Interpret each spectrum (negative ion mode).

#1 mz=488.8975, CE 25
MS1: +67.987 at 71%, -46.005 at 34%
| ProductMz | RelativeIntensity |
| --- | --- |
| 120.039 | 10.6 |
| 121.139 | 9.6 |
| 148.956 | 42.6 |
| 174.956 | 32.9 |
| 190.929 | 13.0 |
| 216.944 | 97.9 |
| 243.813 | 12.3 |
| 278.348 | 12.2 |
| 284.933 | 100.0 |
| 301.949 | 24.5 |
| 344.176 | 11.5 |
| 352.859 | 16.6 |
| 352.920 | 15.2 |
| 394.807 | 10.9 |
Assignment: Likely inorganic or metal-containing ion. Estimated probability 0.80. RT 0.6 min.

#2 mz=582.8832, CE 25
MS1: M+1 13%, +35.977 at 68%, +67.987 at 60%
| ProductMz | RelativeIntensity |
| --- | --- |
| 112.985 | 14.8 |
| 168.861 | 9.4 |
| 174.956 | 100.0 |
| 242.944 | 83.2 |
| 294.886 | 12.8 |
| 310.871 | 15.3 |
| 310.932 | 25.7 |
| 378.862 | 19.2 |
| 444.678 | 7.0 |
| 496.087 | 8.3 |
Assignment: Likely inorganic or metal-containing ion. Estimated probability 0.80. RT 0.6 min.

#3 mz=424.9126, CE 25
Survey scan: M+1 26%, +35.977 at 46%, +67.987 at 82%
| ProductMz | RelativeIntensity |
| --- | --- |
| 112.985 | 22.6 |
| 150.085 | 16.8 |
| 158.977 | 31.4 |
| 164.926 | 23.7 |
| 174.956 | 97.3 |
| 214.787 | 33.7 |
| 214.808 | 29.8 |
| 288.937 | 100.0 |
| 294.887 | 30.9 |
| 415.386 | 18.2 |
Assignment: Likely inorganic or metal-containing ion. Estimated probability 0.80. RT 0.7 min.

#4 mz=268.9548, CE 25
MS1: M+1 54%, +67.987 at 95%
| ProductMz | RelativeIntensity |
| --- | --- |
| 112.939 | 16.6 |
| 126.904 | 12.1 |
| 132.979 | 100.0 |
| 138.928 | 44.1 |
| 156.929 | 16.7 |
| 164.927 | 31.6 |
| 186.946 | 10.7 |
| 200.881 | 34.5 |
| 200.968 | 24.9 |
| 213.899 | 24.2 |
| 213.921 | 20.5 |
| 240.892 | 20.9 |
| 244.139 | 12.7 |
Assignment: Likely inorganic or metal-containing ion. Estimated probability 0.80. RT 0.7 min.

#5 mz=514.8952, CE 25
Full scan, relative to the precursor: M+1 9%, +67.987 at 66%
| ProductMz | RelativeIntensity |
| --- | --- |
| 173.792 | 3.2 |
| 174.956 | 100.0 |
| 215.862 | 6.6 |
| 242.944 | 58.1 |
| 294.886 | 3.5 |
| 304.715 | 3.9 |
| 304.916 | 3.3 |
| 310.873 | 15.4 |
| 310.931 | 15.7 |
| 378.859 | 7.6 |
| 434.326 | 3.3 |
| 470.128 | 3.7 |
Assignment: Likely inorganic or metal-containing ion. Estimated probability 0.80. RT 0.7 min.

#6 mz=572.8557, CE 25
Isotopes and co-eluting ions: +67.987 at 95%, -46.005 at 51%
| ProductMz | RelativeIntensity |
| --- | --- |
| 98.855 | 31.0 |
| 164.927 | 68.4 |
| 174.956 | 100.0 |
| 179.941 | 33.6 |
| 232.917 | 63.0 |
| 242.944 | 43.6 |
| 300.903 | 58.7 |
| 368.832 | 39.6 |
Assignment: Likely inorganic or metal-containing ion. Estimated probability 0.80. RT 0.7 min.

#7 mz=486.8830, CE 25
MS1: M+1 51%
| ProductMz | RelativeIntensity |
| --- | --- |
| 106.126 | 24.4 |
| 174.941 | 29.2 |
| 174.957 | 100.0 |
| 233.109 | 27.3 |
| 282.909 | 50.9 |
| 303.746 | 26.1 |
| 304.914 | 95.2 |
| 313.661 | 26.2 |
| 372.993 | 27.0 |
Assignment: Likely inorganic or metal-containing ion. Estimated probability 0.65. RT 0.7 min.

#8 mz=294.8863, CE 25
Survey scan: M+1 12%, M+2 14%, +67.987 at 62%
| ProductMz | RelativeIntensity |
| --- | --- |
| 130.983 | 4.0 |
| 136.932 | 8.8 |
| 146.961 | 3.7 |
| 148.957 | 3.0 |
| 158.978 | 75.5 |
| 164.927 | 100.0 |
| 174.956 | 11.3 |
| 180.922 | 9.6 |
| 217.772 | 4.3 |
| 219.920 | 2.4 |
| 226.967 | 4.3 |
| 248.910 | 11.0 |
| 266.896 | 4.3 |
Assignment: Likely inorganic or metal-containing ion. Estimated probability 0.80. RT 0.7 min.

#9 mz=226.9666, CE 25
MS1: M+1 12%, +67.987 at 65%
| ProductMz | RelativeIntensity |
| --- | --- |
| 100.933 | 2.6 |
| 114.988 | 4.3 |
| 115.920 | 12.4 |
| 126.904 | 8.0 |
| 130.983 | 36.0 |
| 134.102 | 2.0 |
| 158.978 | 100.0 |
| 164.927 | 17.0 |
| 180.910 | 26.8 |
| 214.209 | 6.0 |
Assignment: Likely inorganic or metal-containing ion. Estimated probability 0.80. RT 0.7 min.

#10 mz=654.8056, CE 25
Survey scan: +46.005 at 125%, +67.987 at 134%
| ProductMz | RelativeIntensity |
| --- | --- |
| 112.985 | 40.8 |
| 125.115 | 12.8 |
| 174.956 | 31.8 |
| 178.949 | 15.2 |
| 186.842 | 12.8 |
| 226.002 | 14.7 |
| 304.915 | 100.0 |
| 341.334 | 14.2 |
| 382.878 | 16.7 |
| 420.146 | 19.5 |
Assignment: Likely inorganic or metal-containing ion. Estimated probability 0.80. RT 0.7 min.

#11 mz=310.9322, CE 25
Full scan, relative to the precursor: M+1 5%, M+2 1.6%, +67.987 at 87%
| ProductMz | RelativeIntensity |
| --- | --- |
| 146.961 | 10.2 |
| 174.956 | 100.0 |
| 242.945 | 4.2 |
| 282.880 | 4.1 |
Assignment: Likely inorganic or metal-containing ion. Estimated probability 0.80. RT 0.7 min.

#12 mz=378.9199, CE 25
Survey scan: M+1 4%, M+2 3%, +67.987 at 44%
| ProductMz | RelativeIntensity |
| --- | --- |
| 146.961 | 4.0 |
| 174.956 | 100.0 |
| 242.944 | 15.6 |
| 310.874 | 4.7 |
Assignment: Likely inorganic or metal-containing ion. Estimated probability 0.80. RT 0.7 min.

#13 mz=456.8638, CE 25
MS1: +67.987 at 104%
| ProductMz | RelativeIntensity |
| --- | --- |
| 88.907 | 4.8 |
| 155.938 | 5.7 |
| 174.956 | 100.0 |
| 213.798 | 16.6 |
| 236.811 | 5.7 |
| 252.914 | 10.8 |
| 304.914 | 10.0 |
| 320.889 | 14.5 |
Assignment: Likely inorganic or metal-containing ion. Estimated probability 0.80. RT 0.7 min.

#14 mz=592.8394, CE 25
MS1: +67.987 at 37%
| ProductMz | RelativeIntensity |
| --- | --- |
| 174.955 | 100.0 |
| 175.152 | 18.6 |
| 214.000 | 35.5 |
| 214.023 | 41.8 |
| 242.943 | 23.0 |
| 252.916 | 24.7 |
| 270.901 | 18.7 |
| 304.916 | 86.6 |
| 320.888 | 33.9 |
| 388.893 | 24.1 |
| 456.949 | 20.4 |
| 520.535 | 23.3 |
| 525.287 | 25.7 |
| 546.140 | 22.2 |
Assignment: Likely inorganic or metal-containing ion. Estimated probability 0.80. RT 0.7 min.

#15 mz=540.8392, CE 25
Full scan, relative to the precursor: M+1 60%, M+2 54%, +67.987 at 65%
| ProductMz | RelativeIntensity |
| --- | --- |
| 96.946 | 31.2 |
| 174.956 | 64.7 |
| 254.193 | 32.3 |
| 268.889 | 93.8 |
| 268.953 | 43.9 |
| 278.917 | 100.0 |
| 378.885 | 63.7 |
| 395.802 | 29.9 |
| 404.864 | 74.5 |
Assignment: Likely inorganic or metal-containing ion. Estimated probability 0.80. RT 0.7 min.

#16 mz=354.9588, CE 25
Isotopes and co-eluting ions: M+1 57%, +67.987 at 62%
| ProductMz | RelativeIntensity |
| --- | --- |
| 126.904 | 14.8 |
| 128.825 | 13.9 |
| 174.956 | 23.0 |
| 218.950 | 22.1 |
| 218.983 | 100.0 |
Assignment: Likely inorganic or metal-containing ion. Estimated probability 0.80. RT 0.7 min.

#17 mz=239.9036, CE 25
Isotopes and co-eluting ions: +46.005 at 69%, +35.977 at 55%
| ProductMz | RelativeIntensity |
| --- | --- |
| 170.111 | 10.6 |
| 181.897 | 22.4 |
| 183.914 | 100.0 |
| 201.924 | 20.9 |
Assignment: Likely inorganic or metal-containing ion. Estimated probability 0.80. RT 0.7 min.

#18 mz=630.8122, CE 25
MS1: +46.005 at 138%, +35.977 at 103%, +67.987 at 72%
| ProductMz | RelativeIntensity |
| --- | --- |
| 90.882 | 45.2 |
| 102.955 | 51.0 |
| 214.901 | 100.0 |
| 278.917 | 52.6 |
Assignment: Likely inorganic or metal-containing ion. Estimated probability 0.65. RT 0.7 min.

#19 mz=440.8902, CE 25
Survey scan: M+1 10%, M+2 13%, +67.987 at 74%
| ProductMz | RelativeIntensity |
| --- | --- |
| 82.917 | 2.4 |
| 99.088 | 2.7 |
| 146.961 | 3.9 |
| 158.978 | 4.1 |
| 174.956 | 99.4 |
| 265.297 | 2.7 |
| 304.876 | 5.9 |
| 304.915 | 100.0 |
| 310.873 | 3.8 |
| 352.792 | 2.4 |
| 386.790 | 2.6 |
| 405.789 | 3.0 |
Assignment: Likely inorganic or metal-containing ion. A better scan would help confirm this. Estimated probability 0.78. RT 0.7 min.

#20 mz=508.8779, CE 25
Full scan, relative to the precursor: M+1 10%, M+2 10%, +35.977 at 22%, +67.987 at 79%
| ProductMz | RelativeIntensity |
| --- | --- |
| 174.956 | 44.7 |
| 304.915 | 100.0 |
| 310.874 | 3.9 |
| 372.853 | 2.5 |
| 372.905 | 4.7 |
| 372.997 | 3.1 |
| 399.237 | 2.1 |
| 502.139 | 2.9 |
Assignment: Likely inorganic or metal-containing ion. Estimated probability 0.80. RT 0.7 min.

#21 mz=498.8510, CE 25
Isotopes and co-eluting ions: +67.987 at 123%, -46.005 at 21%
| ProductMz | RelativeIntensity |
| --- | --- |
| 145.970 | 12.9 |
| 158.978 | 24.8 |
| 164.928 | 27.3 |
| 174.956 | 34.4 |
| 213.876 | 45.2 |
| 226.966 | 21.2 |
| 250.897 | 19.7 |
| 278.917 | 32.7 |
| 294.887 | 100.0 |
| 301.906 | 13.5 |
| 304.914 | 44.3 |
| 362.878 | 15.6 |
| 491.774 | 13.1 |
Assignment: Likely inorganic or metal-containing ion. Estimated probability 0.80. RT 0.7 min.

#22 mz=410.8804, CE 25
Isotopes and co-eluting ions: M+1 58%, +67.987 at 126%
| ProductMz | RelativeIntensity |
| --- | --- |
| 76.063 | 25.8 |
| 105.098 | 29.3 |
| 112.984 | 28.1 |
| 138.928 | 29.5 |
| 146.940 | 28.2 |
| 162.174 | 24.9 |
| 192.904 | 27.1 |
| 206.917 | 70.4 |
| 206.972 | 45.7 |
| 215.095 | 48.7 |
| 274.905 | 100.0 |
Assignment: Likely inorganic or metal-containing ion. Estimated probability 0.65. RT 0.7 min.

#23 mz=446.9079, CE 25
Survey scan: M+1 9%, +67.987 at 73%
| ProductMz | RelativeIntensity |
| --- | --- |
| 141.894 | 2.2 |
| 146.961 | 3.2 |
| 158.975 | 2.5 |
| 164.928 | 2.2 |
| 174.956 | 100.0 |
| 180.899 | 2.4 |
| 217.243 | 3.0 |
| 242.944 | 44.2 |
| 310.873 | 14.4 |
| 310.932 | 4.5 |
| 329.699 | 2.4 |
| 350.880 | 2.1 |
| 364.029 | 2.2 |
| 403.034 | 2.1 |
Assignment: Likely inorganic or metal-containing ion. Estimated probability 0.80. RT 0.7 min.

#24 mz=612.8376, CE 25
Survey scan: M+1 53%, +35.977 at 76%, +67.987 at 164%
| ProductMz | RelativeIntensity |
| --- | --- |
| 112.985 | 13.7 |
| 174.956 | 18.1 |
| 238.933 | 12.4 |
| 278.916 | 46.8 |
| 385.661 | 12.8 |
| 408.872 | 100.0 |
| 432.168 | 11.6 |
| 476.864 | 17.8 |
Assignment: Likely inorganic or metal-containing ion. Estimated probability 0.80. RT 0.7 min.

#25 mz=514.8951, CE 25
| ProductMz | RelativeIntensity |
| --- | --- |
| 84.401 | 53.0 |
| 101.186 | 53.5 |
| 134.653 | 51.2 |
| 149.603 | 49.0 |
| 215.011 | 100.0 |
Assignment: Likely inorganic or metal-containing ion. A better scan would help confirm this. Estimated probability 0.78. RT 0.8 min.

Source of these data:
Organism: Homo sapiens
Acquired on: ABI Sciex 6600 TripleTOF
Material: Cultured cells
Genotype: circLARP2 knockout
Strain: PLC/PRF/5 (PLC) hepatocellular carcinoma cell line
This injection: chromatography: HILIC; ACQUITY UPLC BEH Amide (100 x 2.1mm,1.7um)
Dataset: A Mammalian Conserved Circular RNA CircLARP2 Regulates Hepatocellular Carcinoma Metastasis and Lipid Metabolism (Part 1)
